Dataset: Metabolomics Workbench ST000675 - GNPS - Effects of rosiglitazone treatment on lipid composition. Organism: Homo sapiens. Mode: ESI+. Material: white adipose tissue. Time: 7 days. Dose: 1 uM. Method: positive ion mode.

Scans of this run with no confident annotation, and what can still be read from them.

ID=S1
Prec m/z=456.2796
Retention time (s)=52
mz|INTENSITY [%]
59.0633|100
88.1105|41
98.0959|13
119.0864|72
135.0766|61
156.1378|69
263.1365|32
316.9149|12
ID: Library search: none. Formula: undetermined. Small ions: 119.0864 C9H11+, 98.0959 C6H12N+.

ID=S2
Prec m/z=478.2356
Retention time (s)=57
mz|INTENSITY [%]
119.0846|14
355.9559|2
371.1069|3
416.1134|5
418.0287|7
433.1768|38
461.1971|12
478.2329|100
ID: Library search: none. Ranked ion formulas (unconfirmed): C32H32NO3+ (score 0.24, explains 63%).

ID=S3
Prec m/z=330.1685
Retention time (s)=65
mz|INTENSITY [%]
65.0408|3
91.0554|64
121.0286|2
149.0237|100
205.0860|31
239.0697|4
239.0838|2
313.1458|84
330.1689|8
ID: Composition C19H24NO4+; not identified further. Another ion of the same compound would help confirm this.

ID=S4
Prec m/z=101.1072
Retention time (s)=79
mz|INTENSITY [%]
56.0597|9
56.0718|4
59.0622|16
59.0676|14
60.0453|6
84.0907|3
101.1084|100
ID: Tentative composition C5H13N2+. This scan alone may not settle the call.

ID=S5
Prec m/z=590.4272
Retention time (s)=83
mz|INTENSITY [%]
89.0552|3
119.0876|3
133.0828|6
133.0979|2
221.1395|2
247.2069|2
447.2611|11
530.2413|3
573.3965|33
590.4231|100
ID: Ion C31H60NO9+, likely [M+NH4]+ of C31H56O9; structure open. This scan alone may not settle the call.
Assigned peaks: m/z 247.2069 C17H27O+ | m/z 447.2611 C22H39O9+ | m/z 573.3965 C31H57O9+ loss of NH3 | m/z 590.4231 C31H60NO9+ (precursor)
Structure candidates for C31H56O9 [M+NH4]+, most likely first: CCCCCCCCCc1ccc(OCCOCCOCCOCCOCCOCCOCCOCCO)cc1: 0.31 | CCCCCCC(C)(C)c1ccc(OCCOCCOCCOCCOCCOCCOCCOCCO)cc1: 0.08 | CCCCC(CCCC)c1ccc(OCCOCCOCCOCCOCCOCCOCCOCCO)cc1: 0.03 | CCC(C)CCC(CC)c1ccc(OCCOCCOCCOCCOCCOCCOCCOCCO)cc1: 0.03 | other: 0.55

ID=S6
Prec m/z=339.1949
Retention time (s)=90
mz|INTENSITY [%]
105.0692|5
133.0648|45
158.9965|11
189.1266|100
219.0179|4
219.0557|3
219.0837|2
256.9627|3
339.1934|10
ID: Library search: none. Ranked ion formulas (unconfirmed): C22H27O3+ (score 0.87, explains 49%). Assuming C22H27O3+: fragment formulas: 189.1266 C13H17O+, 133.0648 C9H9O+, 105.0692 C8H9+.

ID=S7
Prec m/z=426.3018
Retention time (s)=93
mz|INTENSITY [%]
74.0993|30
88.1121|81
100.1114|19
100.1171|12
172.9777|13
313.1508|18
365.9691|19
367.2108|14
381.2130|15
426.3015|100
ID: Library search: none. Formula: undetermined. Small ions: 100.1114 C6H14N+, 88.1121 C5H14N+.

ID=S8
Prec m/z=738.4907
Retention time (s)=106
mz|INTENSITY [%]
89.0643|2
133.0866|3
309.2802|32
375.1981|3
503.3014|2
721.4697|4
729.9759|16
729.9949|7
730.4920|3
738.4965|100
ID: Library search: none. Formula: undetermined. Losses from the precursor: NH3 to 721.4697. Small ions: 133.0866 C6H13O3+.

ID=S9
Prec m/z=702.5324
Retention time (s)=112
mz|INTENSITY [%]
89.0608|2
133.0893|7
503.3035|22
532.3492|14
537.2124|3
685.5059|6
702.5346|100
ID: Tentative composition C35H76NO12+.
Assigned peaks: m/z 89.0608 C4H9O2+ | m/z 503.3035 C22H47O12+ | m/z 685.5059 C35H73O12+ loss of NH3 | m/z 702.5346 C35H76NO12+ (precursor)

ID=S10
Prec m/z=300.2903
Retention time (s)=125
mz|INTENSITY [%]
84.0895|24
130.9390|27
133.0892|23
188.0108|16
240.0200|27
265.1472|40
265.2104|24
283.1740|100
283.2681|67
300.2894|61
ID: Composition C18H38NO2+; not identified further. This scan alone may not settle the call. Some main peaks are unassigned, so the spectrum may be mixed.

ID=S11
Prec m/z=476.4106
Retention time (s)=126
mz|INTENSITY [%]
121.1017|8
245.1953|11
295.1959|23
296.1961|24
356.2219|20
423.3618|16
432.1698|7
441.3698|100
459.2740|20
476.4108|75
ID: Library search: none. Ranked ion formulas (unconfirmed): C30H54NO3+ (score 0.08, explains 26%). Small ions: 121.1017 C9H13+.

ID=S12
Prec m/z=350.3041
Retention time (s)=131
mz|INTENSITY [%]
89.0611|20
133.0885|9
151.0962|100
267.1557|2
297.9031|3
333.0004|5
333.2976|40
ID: Tentative composition C22H40NO2+. This spectrum alone may not be enough to confirm it. Some main peaks are unassigned, so the spectrum may be mixed.

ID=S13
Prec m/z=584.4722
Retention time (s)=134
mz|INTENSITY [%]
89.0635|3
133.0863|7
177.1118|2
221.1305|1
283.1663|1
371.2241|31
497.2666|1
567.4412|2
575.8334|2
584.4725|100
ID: Tentative composition C30H66NO9+. This scan alone may not settle the call.

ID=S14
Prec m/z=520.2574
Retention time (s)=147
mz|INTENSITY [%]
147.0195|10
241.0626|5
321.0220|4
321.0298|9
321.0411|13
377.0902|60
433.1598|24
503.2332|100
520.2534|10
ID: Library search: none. Ranked ion formulas (unconfirmed): C33H34N3O3+ (score 0.46, explains 81%). Losses from the precursor: NH3 to 503.2332.

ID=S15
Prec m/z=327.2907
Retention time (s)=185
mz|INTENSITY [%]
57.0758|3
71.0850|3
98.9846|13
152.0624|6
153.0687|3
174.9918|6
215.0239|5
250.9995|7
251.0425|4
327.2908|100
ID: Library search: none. Formula: undetermined. Small ions: 71.0850 C5H11+.

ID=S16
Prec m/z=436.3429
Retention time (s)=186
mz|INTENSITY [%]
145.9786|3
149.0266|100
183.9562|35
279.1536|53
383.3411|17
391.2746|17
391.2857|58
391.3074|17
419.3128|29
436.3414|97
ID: Ion C26H46NO4+, likely [M+NH4]+ of C26H42O4; structure open.

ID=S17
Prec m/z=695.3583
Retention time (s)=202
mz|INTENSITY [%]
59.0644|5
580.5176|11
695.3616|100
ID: Tentative composition C35H57N2O8P2+. Another ion of the same compound would help confirm this.

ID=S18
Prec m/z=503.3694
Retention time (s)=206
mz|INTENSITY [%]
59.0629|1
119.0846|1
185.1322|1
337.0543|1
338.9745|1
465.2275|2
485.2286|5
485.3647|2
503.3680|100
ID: Composition C29H52NaO5+; not identified further. Another ion of the same compound would help confirm this.

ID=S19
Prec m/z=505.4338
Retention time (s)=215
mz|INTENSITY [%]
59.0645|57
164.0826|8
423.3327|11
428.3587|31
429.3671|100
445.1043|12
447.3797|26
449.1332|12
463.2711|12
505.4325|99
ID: Tentative composition C31H57N2O3+. Another ion of the same compound would help confirm this.

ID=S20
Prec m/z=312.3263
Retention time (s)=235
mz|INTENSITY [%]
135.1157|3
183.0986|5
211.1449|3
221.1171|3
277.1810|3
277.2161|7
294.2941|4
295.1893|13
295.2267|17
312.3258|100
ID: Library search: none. Formula: undetermined.

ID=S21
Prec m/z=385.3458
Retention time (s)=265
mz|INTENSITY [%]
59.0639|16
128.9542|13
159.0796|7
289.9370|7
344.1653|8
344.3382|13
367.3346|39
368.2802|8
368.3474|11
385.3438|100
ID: Ion C27H45O+, likely [M+H]+ of C27H44O; structure open.

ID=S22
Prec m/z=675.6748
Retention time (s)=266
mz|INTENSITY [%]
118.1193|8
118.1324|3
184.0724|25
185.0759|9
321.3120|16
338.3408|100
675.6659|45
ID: Likely the lipid FA 22:1 amide (C22H43NO, [2M+H]+). Another ion of the same compound would help confirm this.
Assigned peaks: m/z 338.3408 C22H44NO+

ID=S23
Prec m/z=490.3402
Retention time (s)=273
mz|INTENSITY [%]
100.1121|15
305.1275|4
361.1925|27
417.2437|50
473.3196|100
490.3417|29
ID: Tentative composition C31H44N3O2+.
Assigned peaks: m/z 100.1121 C6H14N+ | m/z 361.1925 C23H25N2O2+ | m/z 473.3196 C31H41N2O2+ loss of NH3 | m/z 490.3417 C31H44N3O2+ (precursor)

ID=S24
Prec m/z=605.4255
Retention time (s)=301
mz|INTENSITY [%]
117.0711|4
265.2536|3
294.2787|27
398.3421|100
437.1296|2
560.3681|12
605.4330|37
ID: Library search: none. Ranked ion formulas (unconfirmed): C33H57N4O6+ (score 0.12, explains 79%). Losses from the precursor: C2H7N to 560.3681.

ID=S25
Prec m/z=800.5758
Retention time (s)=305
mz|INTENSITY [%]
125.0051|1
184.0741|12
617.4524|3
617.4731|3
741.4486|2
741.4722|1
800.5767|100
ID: Ion C44H83NO9P+, likely [M+H]+ of C44H82NO9P; structure open. Class: Glycerophospholipids.
Assigned peaks: m/z 184.0741 C5H15NO4P+ | m/z 617.4524 C34H66O7P+ | m/z 617.4731 C38H65O6+ | m/z 800.5767 C44H83NO9P+ (precursor)

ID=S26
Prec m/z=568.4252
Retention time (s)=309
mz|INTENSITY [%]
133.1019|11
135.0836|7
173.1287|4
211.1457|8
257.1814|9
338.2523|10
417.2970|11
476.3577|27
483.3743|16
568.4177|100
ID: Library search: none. Formula: undetermined. Small ions: 133.1019 C10H13+.

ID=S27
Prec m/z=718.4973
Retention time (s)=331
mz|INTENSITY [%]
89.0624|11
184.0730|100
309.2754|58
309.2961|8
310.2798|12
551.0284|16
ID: Ion C38H73NO9P+, likely [M+H-H2O]+ of C38H74NO10P; structure open. Class: Glycerophospholipids.
Assigned peaks: m/z 184.0730 C5H15NO4P+

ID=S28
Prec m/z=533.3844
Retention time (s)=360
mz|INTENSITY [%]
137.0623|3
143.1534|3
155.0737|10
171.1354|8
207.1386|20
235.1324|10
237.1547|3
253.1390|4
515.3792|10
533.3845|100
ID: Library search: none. Formula: undetermined. Small ions: 143.1534 C8H19N2+.

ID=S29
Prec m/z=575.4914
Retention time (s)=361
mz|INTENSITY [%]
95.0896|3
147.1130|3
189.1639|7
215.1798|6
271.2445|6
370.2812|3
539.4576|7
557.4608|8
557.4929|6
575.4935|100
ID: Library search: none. Formula: undetermined.

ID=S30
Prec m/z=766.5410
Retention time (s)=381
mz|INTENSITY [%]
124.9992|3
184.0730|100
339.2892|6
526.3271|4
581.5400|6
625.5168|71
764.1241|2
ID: Tentative composition C43H77NO8P+. This scan alone may not settle the call.
Assigned peaks: m/z 184.0730 C5H15NO4P+ | m/z 339.2892 C21H39O3+ | m/z 526.3271 C28H49NO6P+

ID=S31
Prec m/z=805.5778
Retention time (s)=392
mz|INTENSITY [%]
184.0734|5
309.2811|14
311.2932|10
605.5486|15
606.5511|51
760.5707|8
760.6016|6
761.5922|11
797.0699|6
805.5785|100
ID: Tentative composition C47H82O8P+. Another ion of the same compound would help confirm this.
Assigned peaks: m/z 184.0734 C9H12O4+• | m/z 311.2932 C20H39O2+ | m/z 605.5486 C39H73O4+ | m/z 805.5785 C47H82O8P+ (precursor)

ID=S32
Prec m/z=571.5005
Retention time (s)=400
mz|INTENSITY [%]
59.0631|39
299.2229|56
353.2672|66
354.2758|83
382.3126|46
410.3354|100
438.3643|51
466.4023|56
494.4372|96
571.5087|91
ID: Tentative composition C33H67N2O5+. Another ion of the same compound would help confirm this.

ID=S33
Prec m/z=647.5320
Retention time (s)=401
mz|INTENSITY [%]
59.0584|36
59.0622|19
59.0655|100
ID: Composition C39H71N2O5+; not identified further. Another ion of the same compound would help confirm this.

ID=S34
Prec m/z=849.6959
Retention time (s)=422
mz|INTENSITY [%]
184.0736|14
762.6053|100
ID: Tentative composition C47H98N2O8P+. This scan alone may not settle the call.
Assigned peaks: m/z 184.0736 C5H15NO4P+ | m/z 762.6053 C42H85NO8P+ loss of C5H13N
